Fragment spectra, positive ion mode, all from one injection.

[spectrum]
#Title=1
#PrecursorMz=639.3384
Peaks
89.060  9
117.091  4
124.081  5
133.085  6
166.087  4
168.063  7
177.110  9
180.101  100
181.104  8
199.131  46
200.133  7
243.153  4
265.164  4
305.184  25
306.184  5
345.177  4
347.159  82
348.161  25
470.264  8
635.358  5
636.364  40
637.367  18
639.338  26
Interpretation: Likely formula C34H46N4O8 ([M+H]+, ion C34H47N4O8+). This scan alone may not settle the call. (p = 0.72). tR 251 s.
Peak formulas, by exact mass: 117.091 = C6H13O2+; 180.101 = C10H14NO2+; 199.131 = C11H19O3+; 305.184 = C17H25N2O3+; 347.159 = C18H23N2O5+; 470.264 = C26H36N3O5+; 639.338 = precursor

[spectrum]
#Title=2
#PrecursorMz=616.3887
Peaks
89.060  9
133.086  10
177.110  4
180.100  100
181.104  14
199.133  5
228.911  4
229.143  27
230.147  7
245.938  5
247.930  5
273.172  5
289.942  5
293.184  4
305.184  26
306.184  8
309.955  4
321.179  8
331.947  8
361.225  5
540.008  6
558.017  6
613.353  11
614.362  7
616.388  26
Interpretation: Ion formula probably C28H58NO13+. This scan alone may not settle the call. (p = 0.87). tR 248 s.
Peak formulas, by exact mass: 89.060 = C4H9O2+; 133.086 = C6H13O3+; 177.110 = C8H17O4+; 180.100 = C10H14NO2+; 229.143 = C12H21O4+; 306.184 = C21H24NO+; 616.388 = precursor

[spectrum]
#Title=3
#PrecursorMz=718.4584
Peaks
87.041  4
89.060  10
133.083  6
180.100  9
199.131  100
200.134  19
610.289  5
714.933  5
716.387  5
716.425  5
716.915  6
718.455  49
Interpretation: Ion formula probably C33H68NO15+. This scan alone may not settle the call. (p = 0.81). tR 254 s.
Peak formulas, by exact mass: 89.060 = C4H9O2+; 180.100 = C10H14NO2+; 199.131 = C11H19O3+; 718.455 = precursor

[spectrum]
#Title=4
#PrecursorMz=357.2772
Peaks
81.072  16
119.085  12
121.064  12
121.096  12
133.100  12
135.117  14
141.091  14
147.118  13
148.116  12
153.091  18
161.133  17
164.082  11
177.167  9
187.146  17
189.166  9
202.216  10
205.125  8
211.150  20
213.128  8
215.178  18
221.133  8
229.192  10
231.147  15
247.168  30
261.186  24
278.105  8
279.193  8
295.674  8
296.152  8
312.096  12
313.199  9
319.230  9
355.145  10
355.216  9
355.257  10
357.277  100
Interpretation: Ion formula probably C24H37O2+. tR 253 s.

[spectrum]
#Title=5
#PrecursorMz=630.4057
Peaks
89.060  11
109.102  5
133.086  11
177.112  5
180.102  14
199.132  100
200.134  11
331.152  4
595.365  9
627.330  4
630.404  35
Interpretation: Likely formula C29H56O13 ([M+NH4]+, ion C29H60NO13+). (p = 0.79). tR 250 s.
Peak formulas, by exact mass: 89.060 = C4H9O2+; 133.086 = C6H13O3+; 177.112 = C8H17O4+; 199.132 = C11H19O3+; 331.152 = C19H23O5+; 595.365 = C29H55O12+; 630.404 = precursor

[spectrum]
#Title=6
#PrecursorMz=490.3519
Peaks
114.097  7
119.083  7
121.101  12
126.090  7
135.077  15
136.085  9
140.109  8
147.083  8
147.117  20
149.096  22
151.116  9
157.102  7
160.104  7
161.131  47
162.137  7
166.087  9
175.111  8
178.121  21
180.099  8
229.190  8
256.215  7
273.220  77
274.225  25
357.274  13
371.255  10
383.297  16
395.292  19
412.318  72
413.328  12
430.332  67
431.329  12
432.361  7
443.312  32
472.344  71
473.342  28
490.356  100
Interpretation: Fragments with one fitting formula: 161.131 C12H17+, 149.096 C10H13O+, 147.117 C11H15+, 121.101 C9H13+. Formula: undetermined. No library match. tR 253 s.

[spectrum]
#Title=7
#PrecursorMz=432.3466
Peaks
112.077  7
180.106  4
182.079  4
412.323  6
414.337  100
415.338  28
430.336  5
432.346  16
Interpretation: Ion formula C27H46NO3+; adduct and structure open. This scan alone may not settle the call. tR 248 s.

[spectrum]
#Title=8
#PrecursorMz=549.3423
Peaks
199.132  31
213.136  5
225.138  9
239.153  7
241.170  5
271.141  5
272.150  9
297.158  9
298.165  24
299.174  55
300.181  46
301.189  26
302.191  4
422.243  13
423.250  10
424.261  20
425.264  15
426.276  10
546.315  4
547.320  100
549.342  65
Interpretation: Likely formula C32H44N4O4 ([M+H]+, ion C32H45N4O4+). This scan alone may not settle the call. (p = 0.85). tR 247 s.
Peak formulas, by exact mass: 199.132 = C11H19O3+; 225.138 = C15H17N2+; 239.153 = C16H19N2+; 241.170 = C16H21N2+; 297.158 = C18H21N2O2+; 298.165 = C18H22N2O2+•; 299.174 = C18H23N2O2+; 300.181 = C18H24N2O2+•; 301.189 = C18H25N2O2+; 423.250 = C27H35O4+; 424.261 = C30H34NO+; 425.264 = C25H35N3O3+•; 426.276 = C30H36NO+; 549.342 = precursor

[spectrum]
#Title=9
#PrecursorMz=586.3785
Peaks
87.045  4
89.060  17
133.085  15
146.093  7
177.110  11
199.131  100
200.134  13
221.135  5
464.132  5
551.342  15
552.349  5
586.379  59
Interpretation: Likely formula C27H52O12 ([M+NH4]+, ion C27H56NO12+). This scan alone may not settle the call. (p = 0.75). tR 247 s.
Peak formulas, by exact mass: 89.060 = C4H9O2+; 133.085 = C6H13O3+; 177.110 = C8H17O4+; 199.131 = C11H19O3+; 551.342 = C27H51O11+; 586.379 = precursor

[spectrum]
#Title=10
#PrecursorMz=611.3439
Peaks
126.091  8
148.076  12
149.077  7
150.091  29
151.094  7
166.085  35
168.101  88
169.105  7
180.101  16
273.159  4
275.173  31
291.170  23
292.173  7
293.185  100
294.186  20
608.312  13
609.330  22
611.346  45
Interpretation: Likely formula C33H46N4O7 ([M+H]+, ion C33H47N4O7+). (p = 0.81). tR 254 s.
Peak formulas, by exact mass: 126.091 = C7H12NO+; 148.076 = C9H10NO+; 150.091 = C9H12NO+; 166.085 = C9H12NO2+; 168.101 = C9H14NO2+; 180.101 = C10H14NO2+; 273.159 = C16H21N2O2+; 275.173 = C16H23N2O2+; 291.170 = C16H23N2O3+; 293.185 = C16H25N2O3+; 611.346 = precursor

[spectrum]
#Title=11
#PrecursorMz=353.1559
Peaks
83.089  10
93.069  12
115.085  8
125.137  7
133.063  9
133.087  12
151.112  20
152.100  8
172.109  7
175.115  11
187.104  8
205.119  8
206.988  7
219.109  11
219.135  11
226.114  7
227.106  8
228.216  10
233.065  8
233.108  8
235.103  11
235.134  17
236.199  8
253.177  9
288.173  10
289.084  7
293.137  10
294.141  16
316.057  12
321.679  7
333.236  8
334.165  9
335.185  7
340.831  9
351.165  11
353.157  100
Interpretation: Ion formula probably C16H26NaO7+. tR 255 s.

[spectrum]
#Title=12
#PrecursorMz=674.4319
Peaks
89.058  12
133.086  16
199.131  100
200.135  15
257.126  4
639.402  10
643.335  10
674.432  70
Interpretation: Ion formula probably C31H64NO14+. (p = 0.79). tR 252 s.
Peak formulas, by exact mass: 133.086 = C6H13O3+; 199.131 = C11H19O3+; 674.432 = precursor

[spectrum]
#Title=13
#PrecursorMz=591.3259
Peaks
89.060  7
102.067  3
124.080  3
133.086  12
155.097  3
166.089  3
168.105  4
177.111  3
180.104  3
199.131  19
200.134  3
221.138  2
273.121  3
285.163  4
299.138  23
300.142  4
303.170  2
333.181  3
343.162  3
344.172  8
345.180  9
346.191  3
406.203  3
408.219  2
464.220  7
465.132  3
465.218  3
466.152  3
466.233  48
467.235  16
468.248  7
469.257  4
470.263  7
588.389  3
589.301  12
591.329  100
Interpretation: Ion formula probably C29H52O10P+. This scan alone may not settle the call. tR 249 s.

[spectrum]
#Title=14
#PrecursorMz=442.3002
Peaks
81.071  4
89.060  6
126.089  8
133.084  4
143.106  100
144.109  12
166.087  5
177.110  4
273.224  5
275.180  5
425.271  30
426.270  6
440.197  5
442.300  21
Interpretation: Ion formula probably C20H44NO9+. This ion alone may not settle the call. (p = 0.70). tR 254 s.
Peak formulas, by exact mass: 89.060 = C4H9O2+; 133.084 = C6H13O3+; 143.106 = C8H15O2+; 425.271 = C20H41O9+; 426.270 = C19H40NO9+; 442.300 = precursor

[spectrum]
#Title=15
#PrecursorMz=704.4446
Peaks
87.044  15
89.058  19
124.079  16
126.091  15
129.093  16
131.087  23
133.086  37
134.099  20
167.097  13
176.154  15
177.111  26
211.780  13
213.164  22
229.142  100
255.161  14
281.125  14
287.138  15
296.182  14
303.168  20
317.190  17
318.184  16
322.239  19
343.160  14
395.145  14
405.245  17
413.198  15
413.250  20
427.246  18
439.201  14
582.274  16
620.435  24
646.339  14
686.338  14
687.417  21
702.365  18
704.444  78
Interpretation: Mass differences fit NH3 to 687.417. Fragments with one fitting formula: 133.086 C6H13O3+, 126.091 C7H12NO+, 87.044 C4H7O2+. Commonly read as 133.086 (polyethylene glycol unit), though other structures fit. Tentative formulas, best first: C38H62N3O9+ (73% of fragment height); C36H63N3NaO9+ (73% of fragment height). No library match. tR 253 s.

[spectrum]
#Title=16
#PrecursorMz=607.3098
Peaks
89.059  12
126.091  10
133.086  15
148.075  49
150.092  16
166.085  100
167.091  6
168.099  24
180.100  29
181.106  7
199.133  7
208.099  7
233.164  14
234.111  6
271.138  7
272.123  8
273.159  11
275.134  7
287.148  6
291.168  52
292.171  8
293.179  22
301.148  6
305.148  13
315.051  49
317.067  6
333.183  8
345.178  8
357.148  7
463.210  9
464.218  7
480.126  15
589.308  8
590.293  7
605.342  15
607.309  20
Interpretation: Ion formula probably C33H43N4O7+. (p = 0.83). tR 252 s.
Peak formulas, by exact mass: 126.091 = C7H12NO+; 148.075 = C9H10NO+; 166.085 = C9H12NO2+; 168.099 = C7H12N4O+•; 180.100 = C10H14NO2+; 199.133 = C11H19O3+; 233.164 = C14H21N2O+; 234.111 = C13H16NO3+; 271.138 = C11H19N4O4+; 272.123 = C11H18N3O5+; 273.159 = C16H21N2O2+; 275.134 = C10H19N4O5+; 291.168 = C16H23N2O3+; 293.179 = C11H25N4O5+; 301.148 = C12H21N4O5+; 305.148 = C16H21N2O4+; 333.183 = C23H25O2+; 345.178 = C19H25N2O4+; 357.148 = C24H21O3+; 463.210 = C28H31O6+; 464.218 = C31H30NO3+; 607.309 = precursor

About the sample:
Species: Homo sapiens
Mass spectrometer: maXis
Study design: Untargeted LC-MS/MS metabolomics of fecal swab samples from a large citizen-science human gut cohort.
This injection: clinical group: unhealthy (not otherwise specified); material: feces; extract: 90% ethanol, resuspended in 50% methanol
Study: AmericanGut3K dataset
Tags: Fecal
